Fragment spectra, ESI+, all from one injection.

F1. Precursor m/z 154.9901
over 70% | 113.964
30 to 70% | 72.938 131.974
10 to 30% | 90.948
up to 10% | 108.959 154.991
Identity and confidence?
Likely inorganic or metal-containing ion. Eluted at 4.9 min.

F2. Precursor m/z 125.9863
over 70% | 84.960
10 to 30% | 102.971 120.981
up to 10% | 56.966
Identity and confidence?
Probably not a sample metabolite as such: calcium adduct ion, CaC3H4NO2+. Eluted at 4.9 min.

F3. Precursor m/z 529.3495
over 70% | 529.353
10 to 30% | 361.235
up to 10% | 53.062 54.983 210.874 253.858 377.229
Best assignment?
Tentative composition C30H50NaO6+. Eluted at 4.9 min.

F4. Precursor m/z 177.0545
over 70% | 149.023 [C8H5O3+ loss of C2H4]
10 to 30% | 119.050 [C8H7O+ loss of C2H2O2]
up to 10% | 58.066 91.055 [C7H7+ loss of C3H2O3] 150.027
Annotation?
Ion formula C10H9O3+; adduct and structure open. A better scan would help confirm this. Eluted at 5.0 min.
Candidates for C10H10O4 [M+H-H2O]+, with the chance of each: Monoethyl phthalate, CCOC(=O)c1ccccc1C(=O)O: 26%; not listed: 74%

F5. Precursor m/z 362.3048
over 70% | 362.305 [C23H40NO2+ (precursor)]
30 to 70% | 91.055 [C7H7+]
10 to 30% | 58.066 [C3H8N+] 119.086 [C9H11+] 270.243 [C16H32NO2+ loss of C7H8]
Which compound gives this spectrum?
[M]+ of C23H40NO2; a weak lead is C[N+](C)(CCCCCCCCCCCCCC(=O)O)Cc1ccccc1 or something close to it. Eluted at 5.0 min.
Candidates for C23H40NO2 [M]+, with the chance of each: C[N+](C)(CCCCCCCCCCCCCC(=O)O)Cc1ccccc1: 68%; not listed: 32%

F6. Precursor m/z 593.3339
over 70% | 180.102 [C10H14NO2+]
30 to 70% | 136.112 [C9H14N+]
10 to 30% | 140.068 259.181 [C16H23N2O+] 299.175 [C18H23N2O2+] 347.161 [C18H23N2O5+]
up to 10% | 124.076 [C7H10NO+] 181.106 300.182 301.156 [C17H21N2O3+] 311.906 437.216 441.735 512.181
What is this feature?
Tentatively Urobilinogen, CCC1=C(C)C(Cc2[nH]c(Cc3[nH]c(CC4NC(=O)C(C)=C4CC)c(C)c3CCC(=O)O)c(CCC(=O)O)c2C)NC1=O (C33H44N4O6, [M+H]+). Eluted at 5.0 min.
Candidates for C33H44N4O6 [M+H]+, with the chance of each: Urobilinogen, CCC1=C(C)C(Cc2[nH]c(Cc3[nH]c(CC4NC(=O)C(C)=C4CC)c(C)c3CCC(=O)O)c(CCC(=O)O)c2C)NC1=O: 60%; CCC1=C(C)C(Cc2[nH]c(Cc3[nH]c(CC4NC(=O)C(CC)=C4C)c(C)c3CCC(=O)O)c(CCC(=O)O)c2C)NC1=O: 8%; not listed: 32%

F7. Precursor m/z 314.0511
over 70% | 314.051 [C13H16NO4S2+ (precursor)]
10 to 30% | 119.086 [C9H11+] 133.101 [C10H13+] 193.032 [C10H9O2S+] 222.059 [C11H12NO2S+ loss of C2H4O2S]
up to 10% | 95.086 [C7H11+] 141.112 211.848 226.035 [C10H12NOS2+ loss of C3H4O3] 268.045
Annotation?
Tentative composition C13H16NO4S2+. A better scan would help confirm this. Eluted at 5.0 min.
Candidates for C13H15NO4S2 [M+H]+, with the chance of each: Rentiapril, O=C(O)C1CSC(c2ccccc2O)N1C(=O)CCS: 18%; not listed: 82%

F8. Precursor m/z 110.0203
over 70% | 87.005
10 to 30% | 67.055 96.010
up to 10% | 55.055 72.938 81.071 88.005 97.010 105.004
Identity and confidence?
Probably not a sample metabolite as such: magnesium adduct ion, MgC2H4N3O+. A better scan would help confirm this. Eluted at 5.0 min.

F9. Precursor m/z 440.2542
over 70% | 315.171 [C18H23N2O3+]
30 to 70% | 136.112 [C9H14N+] 287.175 [C17H23N2O2+]
10 to 30% | 152.071 [C8H10NO2+] 194.081 [C10H12NO3+] 269.165 [C17H21N2O+]
up to 10% | 95.086 [C7H11+] 109.101 [C8H13+] 121.101 [C9H13+] 122.096 [C8H12N+] 123.117 [C9H15+] 149.096 [C10H13O+] 157.101 [C12H13+] 159.117 [C12H15+] 227.155 [C15H19N2+] 288.180 316.175
Best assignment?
Tentative composition C25H34N3O4+. This ion alone may not settle the call. Eluted at 5.1 min.

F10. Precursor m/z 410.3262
over 70% | 357.279 [C24H37O2+ loss of 2 H2O + NH3]
10 to 30% | 81.071 [C6H9+] 95.086 [C7H11+] 107.086 [C8H11+] 109.101 [C8H13+] 119.086 [C9H11+] 133.101 [C10H13+] 135.117 [C10H15+] 147.117 [C11H15+] 149.132 [C11H17+] 161.132 [C12H17+] 175.148 [C13H19+] 339.268 [C24H35O+ loss of H9NO3]
up to 10% | 121.102 [C9H13+] 173.097 [C12H13O+] 201.164 [C15H21+] 215.179 [C16H23+] 358.283
Which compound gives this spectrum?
Likely Deoxycholic acid, CC(CCC(=O)O)C1CCC2C3CCC4CC(O)CCC4(C)C3CC(O)C12C or a close isomer (C24H40O4, [M+NH4]+). Eluted at 5.1 min.
Candidates for C24H40O4 [M+NH4]+, with the chance of each: Deoxycholic acid, CC(CCC(=O)O)C1CCC2C3CCC4CC(O)CCC4(C)C3CC(O)C12C: 26%; Hyodeoxycholic acid, CC(CCC(=O)O)C1CCC2C3CC(O)C4CC(O)CCC4(C)C3CCC12C: 8%; ChenoDeoxyCholic acid, CC(CCC(=O)O)C1CCC2C3C(O)CC4CC(O)CCC4(C)C3CCC12C: 8%; CC(CCC(=O)O)C1CCC2C3CCC4CC(O)CCC4(C)C3C(O)CC12C: 4%; 11beta,12beta-Dihydroxy-5beta-cholan-24-oic Acid, CC(CCC(=O)O)C1CCC2C3CCC4CCCCC4(C)C3C(O)C(O)C12C: 4%; not listed: 50%

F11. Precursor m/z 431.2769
over 70% | 431.276 [C24H40NaO5+ (precursor)]
up to 10% | 81.071 [C6H9+] 93.070 [C7H9+] 95.086 [C7H11+] 105.070 [C8H9+] 107.086 [C8H11+] 109.101 [C8H13+] 119.086 [C9H11+] 121.102 [C9H13+] 133.101 [C10H13+] 135.117 [C10H15+] 145.102 [C11H13+] 159.117 [C12H15+] 395.296 411.241 413.236 413.270 413.307
Best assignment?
Likely formula C24H40O5 ([M+Na]+, ion C24H40NaO5+). Eluted at 5.2 min.
Candidates for C24H40O5 [M+Na]+, with the chance of each: Muricholic acid, CC(CCC(=O)O)C1CCC2C3C(O)C(O)C4CC(O)CCC4(C)C3CCC12C: 10%; not listed: 90%

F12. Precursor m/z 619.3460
over 70% | 202.084 [C10H13NNaO2+] 315.168 [C16H24N2NaO3+]
10 to 30% | 148.073 [C7H11NNaO+] 327.168 [C17H24N2NaO3+]
up to 10% | 203.088 316.171
Best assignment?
Likely Stercobilinogen, CCC1C(=O)NC(Cc2[nH]c(Cc3[nH]c(CC4NC(=O)C(C)C4CC)c(C)c3CCC(=O)O)c(CCC(=O)O)c2C)C1C (C33H48N4O6, [M+Na]+). Eluted at 5.2 min.
Candidates for C33H48N4O6 [M+Na]+, with the chance of each: Stercobilinogen, CCC1C(=O)NC(Cc2[nH]c(Cc3[nH]c(CC4NC(=O)C(C)C4CC)c(C)c3CCC(=O)O)c(CCC(=O)O)c2C)C1C: 77%; not listed: 23%

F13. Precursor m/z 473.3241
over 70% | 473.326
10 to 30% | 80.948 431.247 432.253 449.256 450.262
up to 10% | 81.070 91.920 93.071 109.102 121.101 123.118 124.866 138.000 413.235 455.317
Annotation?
By mass alone: 109.102 C8H13+, 81.070 C6H9+. No confident formula. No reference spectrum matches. Eluted at 5.2 min.

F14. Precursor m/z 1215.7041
over 70% | 202.084 315.168
10 to 30% | 148.073 [C7H11NNaO+] 327.168
up to 10% | 316.171 619.345
Best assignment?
Tentative composition C66H96N8NaO12+. Likely class: Tetrapyrroles and derivatives. Eluted at 5.2 min.
Candidates for C33H48N4O6 [2M+Na]+, with the chance of each: Stercobilinogen, CCC1C(=O)NC(Cc2[nH]c(Cc3[nH]c(CC4NC(=O)C(C)C4CC)c(C)c3CCC(=O)O)c(CCC(=O)O)c2C)C1C: 30%; not listed: 70%

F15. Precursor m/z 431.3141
over 70% | 413.235 413.304
30 to 70% | 69.071 [C5H9+] 81.071 [C6H9+] 83.086 [C6H11+] 93.071 [C7H9+] 95.086 [C7H11+] 107.086 [C8H11+] 109.102 [C8H13+] 119.086 [C9H11+] 135.117 [C10H15+] 145.101 [C11H13+] 161.133 [C12H17+] 377.285 [C27H37O+ loss of 3 H2O] 395.293
10 to 30% | 97.102 [C7H13+] 121.102 [C9H13+] 149.132 [C11H17+]
Annotation?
Ion formula C27H43O4+; adduct and structure open. A better scan would help confirm this. Eluted at 5.2 min.

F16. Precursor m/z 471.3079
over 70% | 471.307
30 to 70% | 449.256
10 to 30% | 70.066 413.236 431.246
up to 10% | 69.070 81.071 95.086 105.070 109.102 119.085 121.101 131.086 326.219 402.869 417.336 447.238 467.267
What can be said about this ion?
By mass alone: 131.086 C10H11+, 121.101 C9H13+, 119.085 C9H11+, 109.102 C8H13+, 105.070 C8H9+, 95.086 C7H11+, 69.070 C5H9+. No confident formula. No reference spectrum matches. Eluted at 5.2 min.

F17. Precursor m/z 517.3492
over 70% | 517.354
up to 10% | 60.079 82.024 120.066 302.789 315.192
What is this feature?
Tentative composition C29H50NaO6+. A better scan would help confirm this. Eluted at 5.2 min.

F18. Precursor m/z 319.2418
over 70% | 319.242 [C24H31+ (precursor)]
10 to 30% | 209.133 [C16H17+] 223.148 [C17H19+ loss of C7H12] 263.180 [C20H23+ loss of C4H8]
up to 10% | 81.071 [C6H9+] 95.086 [C7H11+] 107.085 [C8H11+] 145.101 [C11H13+] 157.101 [C12H13+] 159.116 [C12H15+] 161.132 [C12H17+] 173.133 [C13H17+] 185.133 [C14H17+] 195.117 [C15H15+] 197.133 [C15H17+] 211.148 [C16H19+] 235.149 [C18H19+ loss of C6H12] 249.164 [C19H21+ loss of C5H10]
Best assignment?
Tentative composition C24H31+. Eluted at 5.3 min.

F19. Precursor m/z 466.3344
over 70% | 75.027 [C3H7S+]
30 to 70% | 92.053 [C3H10NS+]
10 to 30% | 430.314 [C27H44NOS+ loss of 2 H2O]
up to 10% | 81.070 [C6H9+] 93.070 [C7H9+] 105.070 [C8H9+] 161.131 185.132 [C14H17+] 197.835 199.147 201.164 [C15H21+] 215.180 [C16H23+] 227.738 241.195 [C18H25+] 322.822 339.269 [C24H35O+] 418.331 431.313
What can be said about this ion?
[M+H]+ of C27H47NO3S; a weak lead is CSCCNC(=O)CCC(C)C1CCC2C3C(O)CC4CC(O)CCC4(C)C3CCC12C or something close to it. Eluted at 5.3 min.
Candidates for C27H47NO3S [M+H]+, with the chance of each: CSCCNC(=O)CCC(C)C1CCC2C3C(O)CC4CC(O)CCC4(C)C3CCC12C: 20%; CSCCNC(=O)CCC(C)C1CCC2C3CCC4CC(O)CCC4(C)C3CC(O)C12C: 8%; CSCCNC(=O)CCC(C)C1CCC2C3CC(O)C4CC(O)CCC4(C)C3CCC12C (in silico): 5%; not listed: 67%

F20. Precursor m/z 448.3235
over 70% | 75.027 [C3H7S+]
30 to 70% | 92.053 [C3H10NS+] 430.313 [C27H44NOS+ loss of H2O]
10 to 30% | 81.070 [C6H9+] 135.117 [C10H15+] 161.132 [C12H17+] 174.095 [C8H16NOS+] 321.259 [C24H33+] 339.267 448.322 [C27H46NO2S+ (precursor)]
up to 10% | 95.086 [C7H11+] 107.086 [C8H11+] 109.102 [C8H13+] 147.117 [C11H15+] 159.118 [C12H15+] 175.148 [C13H19+] 201.164 [C15H21+] 431.314
Best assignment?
Tentative composition C27H46NO2S+. Eluted at 5.3 min.

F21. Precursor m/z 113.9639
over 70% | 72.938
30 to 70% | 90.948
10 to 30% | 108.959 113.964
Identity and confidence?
Probably not a sample metabolite as such: iron adduct ion, FeC2H4NO+. Eluted at 5.3 min.

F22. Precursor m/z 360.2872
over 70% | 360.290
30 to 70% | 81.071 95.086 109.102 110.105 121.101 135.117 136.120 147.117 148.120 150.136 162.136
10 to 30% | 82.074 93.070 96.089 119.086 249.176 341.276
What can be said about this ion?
By mass alone: 147.117 C11H15+, 135.117 C10H15+, 121.101 C9H13+, 119.086 C9H11+, 109.102 C8H13+, 95.086 C7H11+, 93.070 C7H9+. No confident formula. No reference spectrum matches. Eluted at 5.4 min.

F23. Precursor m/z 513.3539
over 70% | 513.357 [C30H50NaO5+ (precursor)]
10 to 30% | 345.240 [C20H34NaO3+] 361.236 [C20H34NaO4+]
up to 10% | 54.974 72.886 74.968 116.012 123.917 308.708 373.236 [C21H34NaO4+]
Annotation?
Likely formula C30H50O5 ([M+Na]+, ion C30H50NaO5+). Eluted at 5.4 min.

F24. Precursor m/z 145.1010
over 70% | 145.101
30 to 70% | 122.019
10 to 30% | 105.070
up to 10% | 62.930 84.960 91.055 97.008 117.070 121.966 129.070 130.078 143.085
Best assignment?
Ion formula C11H13+; adduct and structure open. Eluted at 5.4 min.

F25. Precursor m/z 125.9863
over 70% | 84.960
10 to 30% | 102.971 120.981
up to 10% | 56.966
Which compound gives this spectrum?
Probably not a sample metabolite as such: calcium adduct ion, CaC3H4NO2+. Eluted at 5.5 min.

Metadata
Organism or sample type: Rattus norvegicus
Mass spectrometer: Q Exactive
Run details: extract: methanol-water methanol-water (1:1); sleep: sleep deprivation; method: C18 reverse phase, positive mode, Q Exactive; treatment: control diet; strain: Sprague Dawley; time: time point 4; material: feces; latitude and longitude as deposited: 42.06 N, 87.67 W
Title: ONR Primary - Stool and Plasma
Tags: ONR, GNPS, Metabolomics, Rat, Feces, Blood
